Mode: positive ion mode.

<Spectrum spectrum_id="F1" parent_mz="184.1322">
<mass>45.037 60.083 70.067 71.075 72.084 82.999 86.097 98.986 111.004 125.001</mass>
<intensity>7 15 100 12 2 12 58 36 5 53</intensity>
<ion>"" "" "C4H8N+" "" "" "" "C5H12N+ (C5H6O2 lost)" "" "" ""</ion>
</Spectrum>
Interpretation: C10H18NO2+; most likely C10H18NO2 as [M]+. No structure assigned. A better scan would help confirm this. Confidence 0.85. Observed at 491 s.
Structure candidates for C10H18NO2 [M]+, most likely first: C#CCCC(=O)OCC[N+](C)(C)C (in silico) 0.18 | not listed 0.82

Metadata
Organism: Haliotis discus hannai
MS platform: ABI Sciex 5600 TripleTOF
Study design: Juvenile Pacific abalone were acclimated at 10 °C or 30 °C for 62 days, then exposed to acute 31 °C heat stress. Hepatopancreas metabolomes were compared before and after heat exposure to study metabolic adaptation to heat.
Material: hepatopancreas
Treatment: 31 °C acute heat for 3 hours
Method: positive ion mode, HILIC
Acclimation: 30 °C for 62 days
This injection: chromatography: HILIC; Acquity UPLC BEH Amide (100 x 2.1mm, 1.7µm)
Study: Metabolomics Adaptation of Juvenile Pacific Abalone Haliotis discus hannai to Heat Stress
